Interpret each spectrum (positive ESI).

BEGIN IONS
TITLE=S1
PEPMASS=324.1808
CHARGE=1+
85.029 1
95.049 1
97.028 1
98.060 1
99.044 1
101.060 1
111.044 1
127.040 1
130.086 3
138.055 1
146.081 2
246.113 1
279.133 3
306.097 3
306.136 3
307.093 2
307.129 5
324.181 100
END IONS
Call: Ion formula probably C17H26NO5+. This ion alone may not settle the call. Confidence 0.86. Retention 1.1 min.
Peaks: 85.029 C4H5O2+ | 95.049 C6H7O+ | 97.028 C5H5O2+ | 98.060 C5H8NO+ | 99.044 C5H7O2+ | 101.060 C5H9O2+ | 111.044 C6H7O2+ | 127.040 C6H7O3+ | 130.086 C6H12NO2+ | 138.055 C7H8NO2+ | 146.081 C6H12NO3+ | 246.113 C14H16NO3+ (C3H10O2 lost) | 324.181 C17H26NO5+ precursor

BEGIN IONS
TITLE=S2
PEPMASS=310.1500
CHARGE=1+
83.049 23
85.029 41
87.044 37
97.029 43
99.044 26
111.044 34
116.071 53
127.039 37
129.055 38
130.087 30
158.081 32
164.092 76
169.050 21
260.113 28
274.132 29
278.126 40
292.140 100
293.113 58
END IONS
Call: Ion formula probably C12H24NO8+. Confidence 0.90. Retention 0.9 min.
Peaks: 83.049 C5H7O+ | 85.029 C4H5O2+ | 87.044 C4H7O2+ | 97.029 C5H5O2+ | 99.044 C5H7O2+ | 111.044 C6H7O2+ | 116.071 C5H10NO2+ | 127.039 C6H7O3+ | 129.055 C6H9O3+ | 130.087 C6H12NO2+ | 158.081 C7H12NO3+ | 164.092 C6H14NO4+ | 169.050 C8H9O4+ | 260.113 C11H18NO6+ (CH6O2 lost) | 292.140 C12H22NO7+ (H2O lost)

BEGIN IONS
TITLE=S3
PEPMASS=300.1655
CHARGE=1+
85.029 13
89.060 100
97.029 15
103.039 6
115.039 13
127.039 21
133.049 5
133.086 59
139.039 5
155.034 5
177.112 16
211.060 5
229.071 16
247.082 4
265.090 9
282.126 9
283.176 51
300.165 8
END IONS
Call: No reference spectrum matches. No confident formula. Small ions: 133.086 C6H13O3+, 97.029 C5H5O2+, 89.060 C4H9O2+, 85.029 C4H5O2+. Possible markers: 133.086 (polyethylene glycol unit), 89.060 (polyethylene glycol unit). Retention 0.8 min.

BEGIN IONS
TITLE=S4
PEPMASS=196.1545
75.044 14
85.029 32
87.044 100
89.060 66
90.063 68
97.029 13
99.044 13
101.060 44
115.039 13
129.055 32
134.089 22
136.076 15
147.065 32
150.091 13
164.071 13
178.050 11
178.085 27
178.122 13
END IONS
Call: Ion formula probably C8H22NO4+. Retention 1.0 min.

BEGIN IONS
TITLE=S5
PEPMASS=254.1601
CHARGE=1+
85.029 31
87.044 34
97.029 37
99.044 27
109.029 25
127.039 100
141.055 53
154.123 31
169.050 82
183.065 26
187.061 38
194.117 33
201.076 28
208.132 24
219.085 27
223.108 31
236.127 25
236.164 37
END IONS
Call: Ion formula probably C10H24NO6+. The call may need more than this one scan. Retention 0.9 min.

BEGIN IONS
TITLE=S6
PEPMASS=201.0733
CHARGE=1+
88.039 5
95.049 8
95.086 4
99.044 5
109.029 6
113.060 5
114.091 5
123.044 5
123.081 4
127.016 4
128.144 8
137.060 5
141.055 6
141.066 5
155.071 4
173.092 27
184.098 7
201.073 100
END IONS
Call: Ion formula probably C7H14NaO5+. Retention 1.0 min.

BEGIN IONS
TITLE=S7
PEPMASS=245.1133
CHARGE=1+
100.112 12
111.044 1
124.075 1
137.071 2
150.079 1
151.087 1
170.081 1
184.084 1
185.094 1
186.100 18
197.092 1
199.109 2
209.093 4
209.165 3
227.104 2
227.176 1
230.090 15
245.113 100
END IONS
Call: [M+H]+ of C10H16N2O5, probably Palythine, COC1=C(NCC(=O)O)CC(O)(CO)CC1=N. Confidence 0.75. Retention 0.9 min.
Possible structures for C10H16N2O5 [M+H]+ (probability): Palythine, COC1=C(NCC(=O)O)CC(O)(CO)CC1=N: 75% | none of these: 25%
Peaks: 100.112 C6H14N+ | 111.044 C6H7O2+ | 124.075 C7H10NO+ | 137.071 C7H9N2O+ | 151.087 C8H11N2O+ (C2H6O4 lost) | 170.081 C8H12NO3+ (*C1=C(OC)C(=N)CC(O)(CO)C1) | 197.092 C9H13N2O3+ (CH4O2 lost) | 209.093 C10H13N2O3+ (2 H2O lost) | 230.090 C9H14N2O5+• | 245.113 C10H17N2O5+ precursor

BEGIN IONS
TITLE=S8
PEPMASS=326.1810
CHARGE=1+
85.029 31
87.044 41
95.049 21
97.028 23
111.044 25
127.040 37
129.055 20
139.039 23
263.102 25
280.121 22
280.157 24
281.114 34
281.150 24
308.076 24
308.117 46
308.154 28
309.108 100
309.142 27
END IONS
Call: Ion formula probably C13H28NO8+. The call may need more than this one scan. Retention 1.2 min.

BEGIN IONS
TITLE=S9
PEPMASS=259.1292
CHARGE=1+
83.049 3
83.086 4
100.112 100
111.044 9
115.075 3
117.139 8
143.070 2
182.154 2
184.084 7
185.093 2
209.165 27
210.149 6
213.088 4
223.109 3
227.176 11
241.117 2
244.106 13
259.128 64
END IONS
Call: Ion C11H19N2O5+, likely [M+H]+ of C11H18N2O5; structure open. Confidence 0.72. Retention 0.9 min.
Peaks: 100.112 C6H14N+ | 111.044 C6H7O2+ | 213.088 C9H13N2O4+ (C2H6O lost) | 244.106 C10H16N2O5+• | 259.128 C11H19N2O5+ precursor

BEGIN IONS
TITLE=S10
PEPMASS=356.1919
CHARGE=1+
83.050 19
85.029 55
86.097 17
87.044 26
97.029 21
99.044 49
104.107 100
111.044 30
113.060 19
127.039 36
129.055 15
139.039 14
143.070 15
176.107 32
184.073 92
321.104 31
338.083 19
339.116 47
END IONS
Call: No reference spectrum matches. No confident formula. Small ions: 143.070 C7H11O3+, 139.039 C7H7O3+, 129.055 C6H9O3+, 127.039 C6H7O3+, 113.060 C6H9O2+, 111.044 C6H7O2+, 104.107 C5H14NO+, 99.044 C5H7O2+, 97.029 C5H5O2+, 87.044 C4H7O2+, 86.097 C5H12N+, 85.029 C4H5O2+, 83.050 C5H7O+. Possible markers: 104.107 (choline). Retention 1.0 min.

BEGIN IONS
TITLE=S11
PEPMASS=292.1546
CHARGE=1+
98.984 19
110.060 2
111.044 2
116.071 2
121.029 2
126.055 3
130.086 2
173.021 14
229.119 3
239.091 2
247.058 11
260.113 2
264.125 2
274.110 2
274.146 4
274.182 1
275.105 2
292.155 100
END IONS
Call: Ion formula probably C16H22NO4+. Retention 0.8 min.

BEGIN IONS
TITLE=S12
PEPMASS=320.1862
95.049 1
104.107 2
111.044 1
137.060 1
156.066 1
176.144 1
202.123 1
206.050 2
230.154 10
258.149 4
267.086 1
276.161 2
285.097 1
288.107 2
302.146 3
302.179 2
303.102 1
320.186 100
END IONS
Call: Ion formula probably C18H26NO4+. Confidence 0.67. Retention 0.8 min.
Peaks: 95.049 C6H7O+ | 104.107 C5H14NO+ | 111.044 C6H7O2+ | 137.060 C8H9O2+ | 156.066 C7H10NO3+ | 176.144 C12H18N+ | 202.123 C13H16NO+ | 230.154 C15H20NO+ (C3H6O3 lost) | 258.149 C16H20NO2+ (C2H6O2 lost) | 320.186 C18H26NO4+ precursor

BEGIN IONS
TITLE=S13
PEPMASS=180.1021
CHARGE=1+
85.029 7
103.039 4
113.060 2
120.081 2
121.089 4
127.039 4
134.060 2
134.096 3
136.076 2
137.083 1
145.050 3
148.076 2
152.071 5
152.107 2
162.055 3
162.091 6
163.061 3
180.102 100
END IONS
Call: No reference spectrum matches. Tentative formulas, best first: C10H14NO2+ (score 0.88, explains 63%). Top candidate: [M+H]+ of C10H13NO2. Assuming C10H14NO2+: main product ions: 162.091 C10H12NO+, 152.107 C9H14NO+, 152.071 C8H10NO2+, 148.076 C9H10NO+, 136.076 C8H10NO+, 134.096 C9H12N+, 134.060 C8H8NO+, 120.081 C8H10N+, 113.060 C6H9O2+, 85.029 C4H5O2+. Mass differences fit H2O to 162.091, CO to 152.107, C2H4 to 152.071, CH2O2 to 134.096. Retention 0.9 min.

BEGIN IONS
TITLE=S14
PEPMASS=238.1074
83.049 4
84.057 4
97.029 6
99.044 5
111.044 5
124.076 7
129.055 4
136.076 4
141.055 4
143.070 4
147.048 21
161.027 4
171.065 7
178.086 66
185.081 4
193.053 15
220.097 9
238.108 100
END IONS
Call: Ion C12H16NO4+, likely [M+H]+ of C12H15NO4; structure open. Confidence 0.88. Retention 1.0 min.
Peaks: 83.049 C5H7O+ | 97.029 C5H5O2+ | 99.044 C5H7O2+ | 111.044 C6H7O2+ | 124.076 C7H10NO+ | 129.055 C6H9O3+ | 136.076 C8H10NO+ | 141.055 C7H9O3+ (C5H7NO lost) | 143.070 C7H11O3+ (C5H5NO lost) | 171.065 C8H11O4+ (C4H5N lost) | 178.086 C10H12NO2+ (C2H4O2 lost) | 185.081 C9H13O4+ (C3H3N lost) | 220.097 C12H14NO3+ (H2O lost) | 238.108 C12H16NO4+ precursor

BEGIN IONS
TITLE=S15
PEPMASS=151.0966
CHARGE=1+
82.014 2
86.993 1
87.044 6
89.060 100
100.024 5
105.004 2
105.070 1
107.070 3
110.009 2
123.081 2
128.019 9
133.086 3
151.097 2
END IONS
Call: [M+H]+ of C6H14O4, probably Triethylene glycol, OCCOCCOCCO. Likely class: Organooxygen compounds. Confidence 0.80. Retention 1.0 min.
Possible structures for C6H14O4 [M+H]+ (probability): Triethylene glycol, OCCOCCOCCO: 80% | none of these: 20%
Peaks: 87.044 C4H7O2+ (C2H8O2 lost) | 89.060 C4H9O2+ (*CCOCCO) | 151.097 C6H15O4+ precursor

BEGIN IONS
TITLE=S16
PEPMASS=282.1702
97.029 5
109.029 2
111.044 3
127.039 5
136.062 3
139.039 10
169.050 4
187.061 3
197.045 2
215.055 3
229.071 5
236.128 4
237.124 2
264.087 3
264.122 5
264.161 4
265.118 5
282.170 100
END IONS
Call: Ion formula probably C15H24NO4+. Confidence 0.52. Retention 1.1 min.
Peaks: 97.029 C5H5O2+ | 109.029 C6H5O2+ | 111.044 C6H7O2+ | 127.039 C6H7O3+ | 139.039 C7H7O3+ | 169.050 C8H9O4+ | 236.128 C13H18NO3+ (C2H6O lost) | 282.170 C15H24NO4+ precursor

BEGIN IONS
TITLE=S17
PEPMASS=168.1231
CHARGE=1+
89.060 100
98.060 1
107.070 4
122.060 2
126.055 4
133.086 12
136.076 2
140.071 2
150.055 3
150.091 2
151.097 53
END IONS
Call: [M+NH4]+ of C6H14O4, probably Triethylene glycol, OCCOCCOCCO. Confidence 0.81. Retention 1.1 min.
Possible structures for C6H14O4 [M+NH4]+ (probability): Triethylene glycol, OCCOCCOCCO: 81% | none of these: 19%
Peaks: 89.060 C4H9O2+ (*CCOCCO) | 107.070 C4H11O3+ (*OCCOCCO) | 133.086 C6H13O3+ (H2O + NH3 lost) | 151.097 C6H15O4+ (NH3 lost)

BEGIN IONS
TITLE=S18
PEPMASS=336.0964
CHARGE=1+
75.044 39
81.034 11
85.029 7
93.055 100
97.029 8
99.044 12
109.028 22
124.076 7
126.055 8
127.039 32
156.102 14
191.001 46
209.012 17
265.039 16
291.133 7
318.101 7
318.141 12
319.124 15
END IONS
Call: [M+NH4]+ of C9H18O10S; a weak lead is O=S(=O)(O)CC1OC(OCC(O)CO)C(O)C(O)C1O or something close to it. Confidence 0.63. Retention 0.8 min.
Possible structures for C9H18O10S [M+NH4]+ (probability): O=S(=O)(O)CC1OC(OCC(O)CO)C(O)C(O)C1O: 63% | O=S(=O)(O)CC1OC(OC(CO)CO)C(O)C(O)C1O: 9% | none of these: 28%
Peaks: 75.044 C3H7O2+ | 81.034 C5H5O+ | 85.029 C4H5O2+ | 93.055 C3H9O3+ | 97.029 C5H5O2+ | 99.044 C5H7O2+ | 109.028 C6H5O2+ | 127.039 C6H7O3+ | 156.102 C8H14NO2+ | 191.001 C6H7O5S+ | 209.012 C6H9O6S+ | 265.039 C9H13O7S+ (H9NO3 lost)

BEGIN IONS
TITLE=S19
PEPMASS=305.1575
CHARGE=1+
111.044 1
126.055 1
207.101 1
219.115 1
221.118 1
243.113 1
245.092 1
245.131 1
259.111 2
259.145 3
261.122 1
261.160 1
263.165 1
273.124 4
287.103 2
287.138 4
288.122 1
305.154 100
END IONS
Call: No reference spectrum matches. No confident formula. Small ions: 126.055 C6H8NO2+, 111.044 C6H7O2+. Retention 0.7 min.

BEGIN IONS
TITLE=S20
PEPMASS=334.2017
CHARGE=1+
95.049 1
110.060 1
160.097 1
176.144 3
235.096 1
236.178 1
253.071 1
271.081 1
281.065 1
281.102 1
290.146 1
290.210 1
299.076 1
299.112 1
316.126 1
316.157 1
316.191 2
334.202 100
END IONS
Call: Ion formula probably C19H28NO4+. Confidence 0.76. Retention 0.8 min.
Peaks: 95.049 C6H7O+ | 110.060 C6H8NO+ | 160.097 C7H14NO3+ | 176.144 C12H18N+ | 235.096 C13H15O4+ (C6H13N lost) | 236.178 C15H24O2+• | 316.191 C19H26NO3+ (H2O lost) | 334.202 C19H28NO4+ precursor

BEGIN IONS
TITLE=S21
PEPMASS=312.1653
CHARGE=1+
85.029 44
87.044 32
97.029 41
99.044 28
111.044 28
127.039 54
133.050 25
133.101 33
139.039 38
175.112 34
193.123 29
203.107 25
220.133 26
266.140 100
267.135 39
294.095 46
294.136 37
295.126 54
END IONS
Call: Ion formula C12H26NO8+; adduct and structure open. This ion alone may not settle the call. Retention 0.8 min.

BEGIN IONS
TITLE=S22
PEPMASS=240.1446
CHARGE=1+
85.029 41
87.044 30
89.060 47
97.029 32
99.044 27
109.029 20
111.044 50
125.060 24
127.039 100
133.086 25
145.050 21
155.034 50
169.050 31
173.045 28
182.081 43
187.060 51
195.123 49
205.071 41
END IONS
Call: Ion formula probably C9H22NO6+. The call may need more than this one scan. Confidence 0.56. Retention 0.9 min.
Peaks: 85.029 C4H5O2+ | 87.044 C4H7O2+ | 89.060 C4H9O2+ | 97.029 C5H5O2+ | 99.044 C5H7O2+ | 109.029 C6H5O2+ | 111.044 C6H7O2+ | 125.060 C7H9O2+ | 127.039 C6H7O3+ | 133.086 C6H13O3+ | 145.050 C6H9O4+ (C3H13NO2 lost) | 195.123 C8H19O5+ (CH3NO lost)

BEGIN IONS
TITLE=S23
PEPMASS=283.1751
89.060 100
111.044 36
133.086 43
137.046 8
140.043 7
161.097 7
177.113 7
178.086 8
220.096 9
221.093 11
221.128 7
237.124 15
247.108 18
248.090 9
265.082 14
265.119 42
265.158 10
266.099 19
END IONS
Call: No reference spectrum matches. No confident formula. Small ions: 137.046 C5H5N4O+, 133.086 C6H13O3+, 89.060 C4H9O2+. Possible markers: 133.086 (polyethylene glycol unit), 89.060 (polyethylene glycol unit). Retention 1.2 min.

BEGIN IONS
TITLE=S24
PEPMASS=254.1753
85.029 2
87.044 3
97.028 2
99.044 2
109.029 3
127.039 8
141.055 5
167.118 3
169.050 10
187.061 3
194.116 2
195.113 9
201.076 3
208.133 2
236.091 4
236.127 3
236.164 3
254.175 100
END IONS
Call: Ion formula C14H24NO3+; adduct and structure open. This ion alone may not settle the call. Retention 1.1 min.

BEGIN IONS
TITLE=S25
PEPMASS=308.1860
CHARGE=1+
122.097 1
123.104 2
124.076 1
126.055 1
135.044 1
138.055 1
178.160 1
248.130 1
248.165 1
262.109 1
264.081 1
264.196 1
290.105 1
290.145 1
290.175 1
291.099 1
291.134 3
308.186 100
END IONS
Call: Ion formula probably C17H26NO4+. Confidence 0.57. Retention 0.8 min.
Peaks: 122.097 C8H12N+ | 124.076 C7H10NO+ | 126.055 C6H8NO2+ | 135.044 C8H7O2+ | 138.055 C7H8NO2+ | 178.160 C12H20N+ | 248.165 C15H22NO2+ (C2H4O2 lost) | 264.196 C16H26NO2+ (CO2 lost) | 290.175 C17H24NO3+ (H2O lost) | 308.186 C17H26NO4+ precursor

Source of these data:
Source given for the study: Ocean Environmental Samples
Mass spectrometer: Q Exactive
Study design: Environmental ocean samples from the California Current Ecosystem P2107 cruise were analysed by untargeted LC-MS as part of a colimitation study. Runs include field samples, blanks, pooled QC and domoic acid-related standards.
Run details: method: Q Exactive
Data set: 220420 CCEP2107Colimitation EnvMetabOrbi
